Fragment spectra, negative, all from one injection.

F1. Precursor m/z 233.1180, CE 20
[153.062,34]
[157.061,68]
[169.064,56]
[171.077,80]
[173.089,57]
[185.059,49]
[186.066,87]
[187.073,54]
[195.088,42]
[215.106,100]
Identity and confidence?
Tentative composition C14H17O3-. Much of the strong signal is not assigned to this ion. tR 0.3 min.

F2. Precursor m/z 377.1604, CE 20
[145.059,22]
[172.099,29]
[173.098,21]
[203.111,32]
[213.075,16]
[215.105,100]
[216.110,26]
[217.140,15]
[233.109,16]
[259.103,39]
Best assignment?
Tentative composition C20H25O7-. This scan alone may not settle the call. Much of the strong signal is not assigned to this ion. tR 0.4 min.

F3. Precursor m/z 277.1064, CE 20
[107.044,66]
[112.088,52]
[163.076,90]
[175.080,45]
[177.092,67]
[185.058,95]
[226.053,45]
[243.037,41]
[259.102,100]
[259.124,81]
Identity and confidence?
Ion formula C15H17O5-; adduct and structure open. This scan alone may not settle the call. Much of the strong signal is not assigned to this ion. tR 0.4 min.

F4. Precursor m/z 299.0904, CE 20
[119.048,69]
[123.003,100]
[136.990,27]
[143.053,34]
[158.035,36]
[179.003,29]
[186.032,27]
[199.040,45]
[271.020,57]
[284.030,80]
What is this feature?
Ion formula C17H15O5-; adduct and structure open. This scan alone may not settle the call. Much of the strong signal is not assigned to this ion. tR 0.4 min.

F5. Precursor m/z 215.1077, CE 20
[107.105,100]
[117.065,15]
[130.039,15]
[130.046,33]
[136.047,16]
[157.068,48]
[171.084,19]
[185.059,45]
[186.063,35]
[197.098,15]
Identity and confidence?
Tentative composition C14H15O2-. Another ion of the same compound would help confirm this. Much of the strong signal is not assigned to this ion. tR 0.4 min.

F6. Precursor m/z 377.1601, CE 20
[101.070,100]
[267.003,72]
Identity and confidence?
Ion formula C20H25O7-; adduct and structure open. This scan alone may not settle the call. Much of the strong signal is not assigned to this ion. tR 0.5 min.

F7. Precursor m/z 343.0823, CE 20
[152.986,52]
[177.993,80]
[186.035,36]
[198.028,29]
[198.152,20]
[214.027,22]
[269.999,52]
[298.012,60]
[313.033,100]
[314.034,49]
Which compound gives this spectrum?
Likely formula C18H16O7 ([M-H]-, ion C18H15O7-). tR 0.5 min.

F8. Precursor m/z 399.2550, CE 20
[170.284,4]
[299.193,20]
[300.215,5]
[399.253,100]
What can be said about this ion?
Tentative composition C25H35O4-. This scan alone may not settle the call. tR 2.2 min.

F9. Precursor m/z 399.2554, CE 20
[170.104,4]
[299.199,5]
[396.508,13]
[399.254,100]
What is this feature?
Tentative composition C25H35O4-. This scan alone may not settle the call. tR 2.3 min.

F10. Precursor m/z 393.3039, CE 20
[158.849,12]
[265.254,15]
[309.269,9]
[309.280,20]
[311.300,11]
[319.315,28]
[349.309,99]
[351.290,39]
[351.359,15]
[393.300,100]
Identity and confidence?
Tentative formulas, best first: C24H41O4-, score 0.28. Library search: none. tR 2.3 min.

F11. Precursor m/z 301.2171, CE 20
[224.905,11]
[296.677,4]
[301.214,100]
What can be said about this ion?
Tentative composition C18H30NaO2-. Another ion of the same compound would help confirm this. tR 2.6 min.

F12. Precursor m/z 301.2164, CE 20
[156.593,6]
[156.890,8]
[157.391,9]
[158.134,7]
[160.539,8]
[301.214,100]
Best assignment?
Tentative composition C18H30NaO2-. Another ion of the same compound would help confirm this. tR 2.6 min.

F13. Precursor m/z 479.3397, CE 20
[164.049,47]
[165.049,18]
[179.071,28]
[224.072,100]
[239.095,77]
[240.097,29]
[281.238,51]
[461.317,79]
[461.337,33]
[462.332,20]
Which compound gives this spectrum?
Ion formula C28H47O6-; adduct and structure open. This scan alone may not settle the call. Much of the strong signal is not assigned to this ion. tR 2.7 min.

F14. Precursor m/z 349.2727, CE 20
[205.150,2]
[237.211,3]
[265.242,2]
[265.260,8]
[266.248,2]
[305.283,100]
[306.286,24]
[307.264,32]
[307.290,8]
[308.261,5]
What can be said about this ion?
Precursor loses CO2 to 305.283. Tentative formulas, best first: C22H37O3-, score 0.48. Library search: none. tR 3.3 min.

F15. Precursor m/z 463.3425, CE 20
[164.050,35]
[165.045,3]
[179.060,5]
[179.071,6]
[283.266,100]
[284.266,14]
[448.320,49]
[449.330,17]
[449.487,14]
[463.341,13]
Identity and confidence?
Likely formula C28H48O5 ([M-H]-, ion C28H47O5-). tR 3.4 min.
Ranked candidates for C28H48O5 [M-H]-: 3-(3,4-dihydroxy-5-methoxyphenyl)propyl octadecanoate, CCCCCCCCCCCCCCCCCC(=O)OCCCc1cc(O)c(O)c(OC)c1 (0.46) | not listed (0.54)
Assigned peaks: 463.341 C28H47O5- precursor | 449.330 C27H45O5- | 283.266 C18H35O2- | 179.071 C10H11O3-

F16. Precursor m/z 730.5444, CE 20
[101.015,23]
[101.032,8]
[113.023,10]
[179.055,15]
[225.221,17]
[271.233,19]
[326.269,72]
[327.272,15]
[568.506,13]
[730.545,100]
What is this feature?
A weak lead: HexCer 34:1;O4, C40H77NO10, [M-H]-. tR 3.7 min.
Assigned peaks: 730.545 C40H76NO10- precursor | 326.269 C19H36NO3- | 225.221 C15H29O- | 179.055 C6H11O6- | 113.023 C5H5O3-

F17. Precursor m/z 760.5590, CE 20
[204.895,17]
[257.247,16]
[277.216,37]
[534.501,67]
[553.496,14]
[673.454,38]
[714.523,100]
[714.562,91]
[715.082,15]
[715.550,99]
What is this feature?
Tentative composition C41H78NO11-. This scan alone may not settle the call. tR 3.9 min.

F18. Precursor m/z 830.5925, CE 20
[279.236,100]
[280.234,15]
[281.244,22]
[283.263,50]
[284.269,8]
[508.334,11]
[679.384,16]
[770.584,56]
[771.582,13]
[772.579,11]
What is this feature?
Ion formula C45H85NO10P-; adduct and structure open. tR 4.6 min.

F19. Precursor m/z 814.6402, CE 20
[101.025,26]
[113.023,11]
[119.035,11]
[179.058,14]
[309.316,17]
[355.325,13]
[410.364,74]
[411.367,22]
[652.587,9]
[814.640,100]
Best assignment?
A weak lead: HexCer 40:1;O4, C46H89NO10, [M-H]-. tR 4.8 min.
Assigned peaks: 814.640 C46H88NO10- precursor | 652.587 C40H78NO5- | 410.364 C25H48NO3- | 309.316 C21H41O- | 119.035 C4H7O4- | 113.023 C5H5O3- | 101.025 C4H5O3-

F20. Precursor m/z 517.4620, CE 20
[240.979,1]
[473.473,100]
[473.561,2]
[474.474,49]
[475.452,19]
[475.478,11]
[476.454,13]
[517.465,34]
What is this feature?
Precursor loses C2H2O to 475.452, CO2 to 473.473. No confident formula. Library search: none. tR 6.1 min.

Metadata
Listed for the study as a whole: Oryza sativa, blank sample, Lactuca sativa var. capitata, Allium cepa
Mass spectrometer: Waters Xevo G2 Q-Tof
This injection: cultivar: Fresh orange; organism: Helianthus annuus; growth med: soil (promix and vermiculite); tissue: leaf, stem
Dataset: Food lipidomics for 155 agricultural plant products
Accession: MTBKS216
